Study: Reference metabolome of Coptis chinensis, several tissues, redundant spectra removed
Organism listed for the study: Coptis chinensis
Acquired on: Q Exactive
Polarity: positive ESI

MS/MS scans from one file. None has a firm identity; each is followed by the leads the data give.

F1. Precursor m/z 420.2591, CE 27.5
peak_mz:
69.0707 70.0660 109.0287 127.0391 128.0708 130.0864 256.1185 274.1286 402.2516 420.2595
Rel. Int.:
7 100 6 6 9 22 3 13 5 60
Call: Fragments with one fitting formula: 130.0864 C6H12NO2+, 128.0708 C6H10NO2+, 127.0391 C6H7O3+, 109.0287 C6H5O2+.

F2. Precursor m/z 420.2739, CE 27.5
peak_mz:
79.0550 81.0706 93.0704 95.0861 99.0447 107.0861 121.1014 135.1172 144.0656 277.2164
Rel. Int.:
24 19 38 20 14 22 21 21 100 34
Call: Likely formula C24H37NO5 ([M+H]+, ion C24H38NO5+).
Peaks: 277.2164 C18H29O2+ | 144.0656 C6H10NO3+ | 135.1172 C10H15+ | 121.1014 C9H13+ | 107.0861 C8H11+ | 99.0447 C5H7O2+ | 95.0861 C7H11+ | 93.0704 C7H9+ | 81.0706 C6H9+ | 79.0550 C6H7+

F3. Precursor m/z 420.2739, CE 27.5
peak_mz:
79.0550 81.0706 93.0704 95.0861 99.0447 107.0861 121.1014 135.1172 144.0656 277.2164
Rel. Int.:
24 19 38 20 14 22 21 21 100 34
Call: Likely formula C24H37NO5 ([M+H]+, ion C24H38NO5+).
Peaks: 277.2164 C18H29O2+ | 144.0656 C6H10NO3+ | 135.1172 C10H15+ | 121.1014 C9H13+ | 107.0861 C8H11+ | 99.0447 C5H7O2+ | 95.0861 C7H11+ | 93.0704 C7H9+ | 81.0706 C6H9+ | 79.0550 C6H7+

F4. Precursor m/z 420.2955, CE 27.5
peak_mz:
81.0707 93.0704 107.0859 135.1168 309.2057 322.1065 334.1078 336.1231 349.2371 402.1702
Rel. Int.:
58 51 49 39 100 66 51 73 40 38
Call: Fragments with one fitting formula: 135.1168 C10H15+, 107.0859 C8H11+, 93.0704 C7H9+.

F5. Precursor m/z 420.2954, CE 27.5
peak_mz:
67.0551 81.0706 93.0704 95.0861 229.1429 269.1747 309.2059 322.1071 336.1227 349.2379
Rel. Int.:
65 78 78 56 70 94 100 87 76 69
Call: Likely formula C21H38O7 ([M+NH4]+, ion C21H42NO7+).
Peaks: 349.2379 C21H33O4+ | 309.2059 C18H29O4+ | 229.1429 C12H21O4+ | 95.0861 C7H11+ | 93.0704 C7H9+ | 81.0706 C6H9+ | 67.0551 C5H7+

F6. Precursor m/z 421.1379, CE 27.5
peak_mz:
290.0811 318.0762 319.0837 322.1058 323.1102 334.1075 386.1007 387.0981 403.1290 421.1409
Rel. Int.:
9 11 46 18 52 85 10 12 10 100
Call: Mass differences fit H2O to 403.1290, H2O + NH3 to 386.1007. Ranked ion formulas (unconfirmed): C15H25N4O8S+ 0.11.

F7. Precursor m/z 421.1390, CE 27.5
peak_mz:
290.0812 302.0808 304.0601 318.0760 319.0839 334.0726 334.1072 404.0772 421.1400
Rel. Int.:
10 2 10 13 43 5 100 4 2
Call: Ranked ion formulas (unconfirmed): C23H21N2O6+ 0.79. If right, neutral C23H20N2O6, [M+H]+. If C23H21N2O6+: fragments: 334.1072 C20H16NO4+, 334.0726 C19H12NO5+, 318.0760 C19H12NO4+, 304.0601 C18H10NO4+, 290.0812 C18H12NO3+.

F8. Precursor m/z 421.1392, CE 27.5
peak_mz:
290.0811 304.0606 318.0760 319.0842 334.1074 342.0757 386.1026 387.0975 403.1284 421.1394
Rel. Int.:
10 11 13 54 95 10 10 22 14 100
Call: Mass differences fit H2O to 403.1284, H2O + NH3 to 386.1026. Ranked ion formulas (unconfirmed): C23H21N2O6+ 0.88; C15H25N4O8S+ 0.09. If right, neutral C23H20N2O6, [M+H]+. If C23H21N2O6+: peaks explained: 403.1284 C23H19N2O5+, 387.0975 C22H15N2O5+, 386.1026 C23H16NO5+, 342.0757 C21H12NO4+, 334.1074 C20H16NO4+, 318.0760 C19H12NO4+, 304.0606 C18H10NO4+, 290.0811 C18H12NO3+.

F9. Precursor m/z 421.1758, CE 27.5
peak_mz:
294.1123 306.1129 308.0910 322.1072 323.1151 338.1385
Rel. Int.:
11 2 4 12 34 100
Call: Likely formula C24H24N2O5 ([M+H]+, ion C24H25N2O5+).
Peaks: 338.1385 C20H20NO4+ | 323.1151 C19H17NO4+• | 322.1072 C19H16NO4+ | 308.0910 C18H14NO4+ | 294.1123 C18H16NO3+

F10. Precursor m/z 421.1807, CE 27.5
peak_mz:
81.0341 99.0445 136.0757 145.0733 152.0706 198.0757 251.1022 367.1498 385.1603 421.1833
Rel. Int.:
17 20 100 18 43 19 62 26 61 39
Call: Mass differences fit 2 H2O to 385.1603, 3 H2O to 367.1498. Fragments with one fitting formula: 152.0706 C8H10NO2+, 136.0757 C8H10NO+, 99.0445 C5H7O2+, 81.0341 C5H5O+. Commonly read as 136.0757 (tyrosine immonium), though other structures fit.

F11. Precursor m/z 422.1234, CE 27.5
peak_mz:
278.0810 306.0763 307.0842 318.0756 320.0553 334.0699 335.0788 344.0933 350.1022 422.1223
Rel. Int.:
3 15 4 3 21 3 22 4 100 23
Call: Likely iron adduct ion: FeC16H30O9+.

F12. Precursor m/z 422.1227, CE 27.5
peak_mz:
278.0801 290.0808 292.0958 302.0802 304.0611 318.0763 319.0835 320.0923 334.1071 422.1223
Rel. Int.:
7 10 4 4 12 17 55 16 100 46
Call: Likely formula C23H19NO7 ([M+H]+, ion C23H20NO7+).
Peaks: 422.1223 C23H20NO7+ (precursor) | 334.1071 C20H16NO4+ | 320.0923 C19H14NO4+ | 319.0835 C19H13NO4+• | 318.0763 C19H12NO4+ | 304.0611 C18H10NO4+ | 290.0808 C18H12NO3+

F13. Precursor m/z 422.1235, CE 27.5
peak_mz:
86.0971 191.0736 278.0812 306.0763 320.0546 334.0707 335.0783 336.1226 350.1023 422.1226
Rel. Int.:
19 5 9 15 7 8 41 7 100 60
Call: Likely iron adduct ion: FeC16H30O9+.

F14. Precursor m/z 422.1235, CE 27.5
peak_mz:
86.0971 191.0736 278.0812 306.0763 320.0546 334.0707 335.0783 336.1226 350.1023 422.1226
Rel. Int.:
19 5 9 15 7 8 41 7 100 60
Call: Likely iron adduct ion: FeC16H30O9+.

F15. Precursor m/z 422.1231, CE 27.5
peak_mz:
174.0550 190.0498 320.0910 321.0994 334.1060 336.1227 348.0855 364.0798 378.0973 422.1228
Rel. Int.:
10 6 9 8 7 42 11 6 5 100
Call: Likely formula C23H19NO7 ([M+H]+, ion C23H20NO7+).
Peaks: 422.1228 C23H20NO7+ (precursor) | 378.0973 C21H16NO6+ | 348.0855 C20H14NO5+ | 336.1227 C20H18NO4+ | 321.0994 C19H15NO4+• | 320.0910 C19H14NO4+ | 190.0498 C10H8NO3+ | 174.0550 C10H8NO2+

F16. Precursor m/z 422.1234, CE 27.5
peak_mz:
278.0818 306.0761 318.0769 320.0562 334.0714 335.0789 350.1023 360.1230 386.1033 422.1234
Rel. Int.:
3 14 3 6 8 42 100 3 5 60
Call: Likely iron adduct ion: FeC16H30O9+.

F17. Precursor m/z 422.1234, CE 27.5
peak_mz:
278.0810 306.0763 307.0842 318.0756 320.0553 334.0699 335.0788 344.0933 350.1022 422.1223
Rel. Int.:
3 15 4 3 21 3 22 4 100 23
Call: Likely iron adduct ion: FeC16H30O9+.

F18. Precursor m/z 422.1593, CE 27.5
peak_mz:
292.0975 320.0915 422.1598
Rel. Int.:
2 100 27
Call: Ion formula probably C24H24NO6+.
Peaks: 422.1598 C24H24NO6+ (precursor) | 320.0915 C19H14NO4+

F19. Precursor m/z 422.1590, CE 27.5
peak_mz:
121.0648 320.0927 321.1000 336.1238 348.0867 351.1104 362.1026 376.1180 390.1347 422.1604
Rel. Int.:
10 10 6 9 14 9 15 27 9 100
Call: Likely formula C24H23NO6 ([M+H]+, ion C24H24NO6+).
Candidates for C24H23NO6 [M+H]+, with the chance of each: COC(=O)C1=C(C)N(c2cccc(OC(C)C)c2)C(=O)C1=Cc1ccc(C(=O)O)cc1: 9% | CCOc1cccc(C=C2C(=O)N(c3cccc(C(C)=O)c3)C(C)=C2C(=O)OC)c1O: 3% | not listed: 88%
Peaks: 422.1604 C24H24NO6+ (precursor) | 390.1347 C23H20NO5+ | 376.1180 C22H18NO5+ | 362.1026 C21H16NO5+ | 351.1104 C20H17NO5+• | 348.0867 C20H14NO5+ | 336.1238 C20H18NO4+ | 321.1000 C19H15NO4+• | 320.0927 C19H14NO4+ | 121.0648 C8H9O+

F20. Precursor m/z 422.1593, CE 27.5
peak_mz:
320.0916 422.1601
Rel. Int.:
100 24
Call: Ion formula probably C24H24NO6+.
Peaks: 422.1601 C24H24NO6+ (precursor) | 320.0916 C19H14NO4+

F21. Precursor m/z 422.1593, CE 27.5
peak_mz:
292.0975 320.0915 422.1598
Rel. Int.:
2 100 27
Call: Ion formula probably C24H24NO6+.
Peaks: 422.1598 C24H24NO6+ (precursor) | 320.0915 C19H14NO4+

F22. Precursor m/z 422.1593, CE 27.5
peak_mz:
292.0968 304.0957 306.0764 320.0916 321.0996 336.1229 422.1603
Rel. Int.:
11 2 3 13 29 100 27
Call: Ion formula probably C24H24NO6+.
Peaks: 422.1603 C24H24NO6+ (precursor) | 336.1229 C20H18NO4+ | 321.0996 C19H15NO4+• | 320.0916 C19H14NO4+ | 292.0968 C18H14NO3+

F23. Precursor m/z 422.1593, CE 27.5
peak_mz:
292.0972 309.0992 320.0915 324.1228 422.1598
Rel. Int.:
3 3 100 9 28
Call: Ion formula probably C24H24NO6+.
Peaks: 422.1598 C24H24NO6+ (precursor) | 324.1228 C19H18NO4+ | 320.0915 C19H14NO4+

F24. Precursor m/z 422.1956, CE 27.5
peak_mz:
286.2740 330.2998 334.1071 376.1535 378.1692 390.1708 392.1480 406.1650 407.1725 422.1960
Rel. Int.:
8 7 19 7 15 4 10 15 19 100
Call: Likely formula C25H28NO5 ([M]+, ion C25H28NO5+).
Peaks: 422.1960 C25H28NO5+ (precursor) | 407.1725 C24H25NO5+• | 406.1650 C24H24NO5+ | 392.1480 C23H22NO5+ | 390.1708 C24H24NO4+ | 378.1692 C23H24NO4+ | 376.1535 C23H22NO4+ | 334.1071 C20H16NO4+

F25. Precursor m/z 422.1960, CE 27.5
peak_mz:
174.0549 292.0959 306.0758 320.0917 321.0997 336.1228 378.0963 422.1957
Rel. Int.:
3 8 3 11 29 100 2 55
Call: Tentatively COc1ccc2c(c1OC)C(CC(=O)C(C)C)N1CCc3cc4c(cc3C1=C2)OCO4 or a related isomer (C25H27NO5, [M+H]+). Likely class: Protoberberine alkaloids and derivatives.
Candidates for C25H27NO5 [M+H]+, with the chance of each: COc1ccc2c(c1OC)C(CC(=O)C(C)C)N1CCc3cc4c(cc3C1=C2)OCO4: 24% | not listed: 76%
Peaks: 422.1957 C25H28NO5+ (precursor) | 336.1228 C20H18NO4+ | 321.0997 C19H15NO4+• | 320.0917 C19H14NO4+ | 292.0959 C18H14NO3+

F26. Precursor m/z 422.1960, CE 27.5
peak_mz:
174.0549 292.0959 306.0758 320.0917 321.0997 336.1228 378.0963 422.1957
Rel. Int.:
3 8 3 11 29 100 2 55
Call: Tentatively COc1ccc2c(c1OC)C(CC(=O)C(C)C)N1CCc3cc4c(cc3C1=C2)OCO4 or a related isomer (C25H27NO5, [M+H]+). Likely class: Protoberberine alkaloids and derivatives.
Candidates for C25H27NO5 [M+H]+, with the chance of each: COc1ccc2c(c1OC)C(CC(=O)C(C)C)N1CCc3cc4c(cc3C1=C2)OCO4: 24% | not listed: 76%
Peaks: 422.1957 C25H28NO5+ (precursor) | 336.1228 C20H18NO4+ | 321.0997 C19H15NO4+• | 320.0917 C19H14NO4+ | 292.0959 C18H14NO3+

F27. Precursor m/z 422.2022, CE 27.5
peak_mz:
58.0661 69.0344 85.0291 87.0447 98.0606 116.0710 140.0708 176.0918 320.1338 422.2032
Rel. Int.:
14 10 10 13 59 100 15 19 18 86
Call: Ranked ion formulas (unconfirmed): C18H32NO10+ 0.85. If C18H32NO10+: peaks explained: 320.1338 C13H22NO8+, 176.0918 C7H14NO4+, 87.0447 C4H7O2+, 85.0291 C4H5O2+, 69.0344 C4H5O+.

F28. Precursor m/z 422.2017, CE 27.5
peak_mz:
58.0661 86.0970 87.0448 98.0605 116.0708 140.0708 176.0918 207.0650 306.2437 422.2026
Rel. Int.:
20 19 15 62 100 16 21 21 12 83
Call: Ranked ion formulas (unconfirmed): C18H32NO10+ 0.88. If C18H32NO10+: main product ions: 207.0650 C11H11O4+, 176.0918 C7H14NO4+, 87.0448 C4H7O2+.

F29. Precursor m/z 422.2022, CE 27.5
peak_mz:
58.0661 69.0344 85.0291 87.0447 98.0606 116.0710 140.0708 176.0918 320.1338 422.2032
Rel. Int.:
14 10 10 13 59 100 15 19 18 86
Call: Ranked ion formulas (unconfirmed): C18H32NO10+ 0.85. If C18H32NO10+: fragment formulas: 320.1338 C13H22NO8+, 176.0918 C7H14NO4+, 87.0447 C4H7O2+, 85.0291 C4H5O2+, 69.0344 C4H5O+.

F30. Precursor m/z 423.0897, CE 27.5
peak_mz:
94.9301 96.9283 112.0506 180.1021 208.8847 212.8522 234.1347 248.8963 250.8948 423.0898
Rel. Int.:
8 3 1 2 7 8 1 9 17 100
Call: Reads as inorganic or metal-containing ion.

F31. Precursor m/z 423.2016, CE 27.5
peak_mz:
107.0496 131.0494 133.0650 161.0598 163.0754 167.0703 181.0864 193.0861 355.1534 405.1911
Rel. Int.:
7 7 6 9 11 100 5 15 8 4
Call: Tentatively 5,5'-Dimethoxysecoisolariciresinol, COc1cc(CC(CO)C(CO)Cc2cc(OC)c(O)c(OC)c2)cc(OC)c1O (C22H30O8, [M+H]+). Likely class: Dibenzylbutane lignans.
Candidates for C22H30O8 [M+H]+, with the chance of each: 5,5'-Dimethoxysecoisolariciresinol, COc1cc(CC(CO)C(CO)Cc2cc(OC)c(O)c(OC)c2)cc(OC)c1O: 56% | COc1cc(CC(O)C(O)CC(O)CCc2cc(OC)c(O)c(OC)c2)ccc1O: 4% | not listed: 40%
Peaks: 405.1911 C22H29O7+ | 355.1534 C21H23O5+ | 193.0861 C11H13O3+ | 181.0864 C10H13O3+ | 167.0703 C9H11O3+ | 163.0754 C10H11O2+ | 161.0598 C10H9O2+ | 133.0650 C9H9O+ | 131.0494 C9H7O+ | 107.0496 C7H7O+

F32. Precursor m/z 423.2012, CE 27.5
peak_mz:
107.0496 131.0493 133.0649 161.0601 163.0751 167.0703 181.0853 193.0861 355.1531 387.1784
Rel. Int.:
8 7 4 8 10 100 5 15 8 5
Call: Tentatively 5,5'-Dimethoxysecoisolariciresinol, COc1cc(CC(CO)C(CO)Cc2cc(OC)c(O)c(OC)c2)cc(OC)c1O (C22H30O8, [M+H]+). Likely class: Dibenzylbutane lignans.
Candidates for C22H30O8 [M+H]+, with the chance of each: 5,5'-Dimethoxysecoisolariciresinol, COc1cc(CC(CO)C(CO)Cc2cc(OC)c(O)c(OC)c2)cc(OC)c1O: 55% | COc1cc(CC(O)C(O)CC(O)CCc2cc(OC)c(O)c(OC)c2)ccc1O: 4% | not listed: 41%
Peaks: 355.1531 C21H23O5+ | 193.0861 C11H13O3+ | 181.0853 C10H13O3+ | 167.0703 C9H11O3+ | 163.0751 C10H11O2+ | 161.0601 C10H9O2+ | 133.0649 C9H9O+ | 131.0493 C9H7O+ | 107.0496 C7H7O+

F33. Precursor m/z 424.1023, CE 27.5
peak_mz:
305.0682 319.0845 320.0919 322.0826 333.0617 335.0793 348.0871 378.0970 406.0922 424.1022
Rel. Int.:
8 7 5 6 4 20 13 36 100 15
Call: Likely formula C22H17NO8 ([M+H]+, ion C22H18NO8+).
Peaks: 424.1022 C22H18NO8+ (precursor) | 406.0922 C22H16NO7+ | 378.0970 C21H16NO6+ | 348.0871 C20H14NO5+ | 335.0793 C19H13NO5+• | 333.0617 C16H13O8+ | 320.0919 C19H14NO4+

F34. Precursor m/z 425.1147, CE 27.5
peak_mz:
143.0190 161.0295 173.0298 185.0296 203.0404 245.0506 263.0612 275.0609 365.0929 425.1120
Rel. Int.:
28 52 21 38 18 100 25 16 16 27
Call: Mass differences fit C2H4O2 to 365.0929, C6H10O5 to 263.0612, C6H12O6 to 245.0506.
